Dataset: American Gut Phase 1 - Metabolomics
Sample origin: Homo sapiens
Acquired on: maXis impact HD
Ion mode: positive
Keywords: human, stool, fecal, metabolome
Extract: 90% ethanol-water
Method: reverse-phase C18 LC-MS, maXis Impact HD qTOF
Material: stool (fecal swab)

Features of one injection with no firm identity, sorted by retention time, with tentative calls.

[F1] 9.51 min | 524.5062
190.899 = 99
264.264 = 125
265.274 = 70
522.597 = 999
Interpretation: Composition C33H66NO3+; not identified further. A better scan would help confirm this. Much of the strong signal is not assigned to this ion.

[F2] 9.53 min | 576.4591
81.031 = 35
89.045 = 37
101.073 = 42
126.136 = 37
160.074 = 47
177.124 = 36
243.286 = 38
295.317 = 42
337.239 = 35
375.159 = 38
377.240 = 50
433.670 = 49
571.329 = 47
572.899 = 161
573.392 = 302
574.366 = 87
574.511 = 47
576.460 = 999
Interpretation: Best ion formula, uncertain: C33H63NNaO5+. Another ion of the same compound would help confirm this.

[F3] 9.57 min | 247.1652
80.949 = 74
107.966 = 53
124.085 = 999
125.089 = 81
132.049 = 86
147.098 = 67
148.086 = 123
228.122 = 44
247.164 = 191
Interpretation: Best ion formula, uncertain: C12H19N6+. A better scan would help confirm this. Much of the strong signal is not assigned to this ion.

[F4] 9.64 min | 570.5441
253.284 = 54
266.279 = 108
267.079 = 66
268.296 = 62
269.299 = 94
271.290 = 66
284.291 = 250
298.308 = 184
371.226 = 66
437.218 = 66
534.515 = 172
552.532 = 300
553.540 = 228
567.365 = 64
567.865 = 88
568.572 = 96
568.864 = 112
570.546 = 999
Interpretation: Probably Cer 35:0;O3, C35H71NO4, as [M+H]+.

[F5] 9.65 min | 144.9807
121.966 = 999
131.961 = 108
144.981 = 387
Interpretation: Reads as inorganic or metal-containing ion. (p = 0.80)

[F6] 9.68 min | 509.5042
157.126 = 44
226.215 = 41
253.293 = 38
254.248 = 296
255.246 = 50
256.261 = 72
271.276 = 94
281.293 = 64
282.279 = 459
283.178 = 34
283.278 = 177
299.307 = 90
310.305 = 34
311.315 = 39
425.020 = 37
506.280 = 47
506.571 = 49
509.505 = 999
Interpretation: Best ion formula, uncertain: C32H65N2O2+. (p = 0.61).
Peak assignments: 226.215: C14H28NO+ | 254.248: C16H32NO+ | 281.293: C18H37N2+ | 282.279: C18H36NO+ | 299.307: C18H39N2O+ | 509.505: precursor
Chance of each structure for C32H64N2O2 [M+H]+: 13% N-[2-(tetradecanoylamino)ethyl]hexadecanamide, CCCCCCCCCCCCCCCC(=O)NCCNC(=O)CCCCCCCCCCCCC | 4% N-[4-(tetradecanoylamino)butyl]tetradecanamide, CCCCCCCCCCCCCC(=O)NCCCCNC(=O)CCCCCCCCCCCCC | 83% none of these

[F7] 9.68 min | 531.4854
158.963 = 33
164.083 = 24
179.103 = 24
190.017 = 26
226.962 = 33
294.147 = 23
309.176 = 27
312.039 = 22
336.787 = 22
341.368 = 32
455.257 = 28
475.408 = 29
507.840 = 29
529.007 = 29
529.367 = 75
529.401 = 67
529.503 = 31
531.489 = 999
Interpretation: Best ion formula, uncertain: C32H64N2NaO2+. Another ion of the same compound would help confirm this.

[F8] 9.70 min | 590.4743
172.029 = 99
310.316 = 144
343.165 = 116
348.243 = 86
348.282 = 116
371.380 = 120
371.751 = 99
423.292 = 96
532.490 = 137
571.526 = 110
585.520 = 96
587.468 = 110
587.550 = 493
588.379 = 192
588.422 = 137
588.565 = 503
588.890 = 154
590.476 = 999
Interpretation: Best ion formula, uncertain: C34H65NNaO5+. Another ion of the same compound would help confirm this. Much of the strong signal is not assigned to this ion.

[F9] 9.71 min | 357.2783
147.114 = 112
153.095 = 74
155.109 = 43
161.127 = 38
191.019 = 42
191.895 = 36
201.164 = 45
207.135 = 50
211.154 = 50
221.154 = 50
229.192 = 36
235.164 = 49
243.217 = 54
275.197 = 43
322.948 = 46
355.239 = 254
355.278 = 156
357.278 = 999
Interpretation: Composition C24H37O2+; not identified further. A better scan would help confirm this.

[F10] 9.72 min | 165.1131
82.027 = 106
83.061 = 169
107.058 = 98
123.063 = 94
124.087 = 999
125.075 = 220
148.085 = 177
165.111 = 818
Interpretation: Losses from the precursor: NH3 to 148.085. Ranked ion formulas (unconfirmed): C8H13N4+ (score 0.71, explains 41%). Top candidate: [M+H]+ of C8H12N4. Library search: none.

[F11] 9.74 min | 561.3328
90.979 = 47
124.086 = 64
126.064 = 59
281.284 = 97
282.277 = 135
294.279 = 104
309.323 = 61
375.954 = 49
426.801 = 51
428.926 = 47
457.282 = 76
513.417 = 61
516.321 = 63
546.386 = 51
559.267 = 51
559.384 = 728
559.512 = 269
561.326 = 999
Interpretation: By mass alone: 124.086 C6H10N3+. No formula scored well. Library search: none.

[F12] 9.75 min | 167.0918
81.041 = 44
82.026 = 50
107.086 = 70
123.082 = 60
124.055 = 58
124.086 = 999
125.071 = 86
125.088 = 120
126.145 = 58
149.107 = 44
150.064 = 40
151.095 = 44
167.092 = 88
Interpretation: Best ion formula, uncertain: C7H11N4O+. A better scan would help confirm this. (p = 0.60).
Peak assignments: 124.086: C6H10N3+ loss of HNCO | 125.071: C6H9N2O+ loss of CH2N2 | 167.092: precursor
Chance of each structure for C7H10N4O [M+H]+: 14% (2,6-dimethylpyrimidin-4-yl)urea, Cc1cc(NC(N)=O)nc(C)n1 | 86% none of these

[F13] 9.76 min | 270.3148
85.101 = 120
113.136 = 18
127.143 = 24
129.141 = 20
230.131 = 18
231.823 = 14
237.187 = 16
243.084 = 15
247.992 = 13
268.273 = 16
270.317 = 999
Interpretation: Composition C18H40N+; not identified further.

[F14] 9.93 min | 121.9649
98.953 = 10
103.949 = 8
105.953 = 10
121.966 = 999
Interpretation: Reads as inorganic or metal-containing ion. A better scan would help confirm this. (p = 0.70)

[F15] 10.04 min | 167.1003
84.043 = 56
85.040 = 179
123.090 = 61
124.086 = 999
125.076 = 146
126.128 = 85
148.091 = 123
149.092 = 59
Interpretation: No formula scored well. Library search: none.

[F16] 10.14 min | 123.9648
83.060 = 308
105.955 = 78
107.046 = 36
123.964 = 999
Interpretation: Reads as inorganic or metal-containing ion. A better scan would help confirm this. (p = 0.72)

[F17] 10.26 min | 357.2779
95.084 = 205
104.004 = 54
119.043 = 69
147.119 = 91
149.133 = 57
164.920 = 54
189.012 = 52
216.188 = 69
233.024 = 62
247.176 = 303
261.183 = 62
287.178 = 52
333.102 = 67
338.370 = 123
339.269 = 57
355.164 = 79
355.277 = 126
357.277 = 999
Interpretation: Composition C24H37O2+; not identified further. A better scan would help confirm this.

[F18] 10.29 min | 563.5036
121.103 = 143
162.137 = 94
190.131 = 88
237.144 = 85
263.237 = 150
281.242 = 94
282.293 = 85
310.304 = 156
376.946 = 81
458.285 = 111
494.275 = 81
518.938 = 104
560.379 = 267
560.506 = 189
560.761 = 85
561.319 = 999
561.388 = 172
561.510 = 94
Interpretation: Composition C36H67O4+; not identified further. A better scan would help confirm this. Much of the strong signal is not assigned to this ion.

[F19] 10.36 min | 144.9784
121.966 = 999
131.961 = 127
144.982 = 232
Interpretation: Reads as inorganic or metal-containing ion. A better scan would help confirm this. (p = 0.56)

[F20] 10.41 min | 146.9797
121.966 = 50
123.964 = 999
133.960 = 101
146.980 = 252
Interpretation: Reads as inorganic or metal-containing ion. (p = 0.80)

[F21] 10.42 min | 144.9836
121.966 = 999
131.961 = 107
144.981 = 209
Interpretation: Best ion formula, uncertain: C5H2N2NaS+. A better scan would help confirm this. Much of the strong signal is not assigned to this ion.

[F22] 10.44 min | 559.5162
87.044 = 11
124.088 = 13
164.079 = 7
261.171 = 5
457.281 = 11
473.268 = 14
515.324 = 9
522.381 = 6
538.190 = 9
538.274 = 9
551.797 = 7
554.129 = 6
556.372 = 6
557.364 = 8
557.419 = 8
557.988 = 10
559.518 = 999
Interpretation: Best ion formula, uncertain: C34H68N2NaO2+. Another ion of the same compound would help confirm this.

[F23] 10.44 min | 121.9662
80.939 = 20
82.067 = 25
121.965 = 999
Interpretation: Reads as inorganic or metal-containing ion. A better scan would help confirm this. (p = 0.73)

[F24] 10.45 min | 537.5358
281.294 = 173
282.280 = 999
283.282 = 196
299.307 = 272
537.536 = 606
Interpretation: Tentatively N-[2-(hexadecanoylamino)ethyl]hexadecanamide, CCCCCCCCCCCCCCCC(=O)NCCNC(=O)CCCCCCCCCCCCCCC or a related isomer (C34H68N2O2, [M+H]+). Class: Fatty Acyls. (p = 0.68).
Peak assignments: 281.294: C18H37N2+ | 282.280: C18H36NO+ | 299.307: C18H39N2O+ | 537.536: precursor
Chance of each structure for C34H68N2O2 [M+H]+: 68% N-[2-(hexadecanoylamino)ethyl]hexadecanamide, CCCCCCCCCCCCCCCC(=O)NCCNC(=O)CCCCCCCCCCCCCCC | 32% none of these

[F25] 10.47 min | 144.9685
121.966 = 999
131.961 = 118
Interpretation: Reads as inorganic or metal-containing ion. (p = 0.80)

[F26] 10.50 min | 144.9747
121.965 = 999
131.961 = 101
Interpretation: Reads as inorganic or metal-containing ion. (p = 0.80)
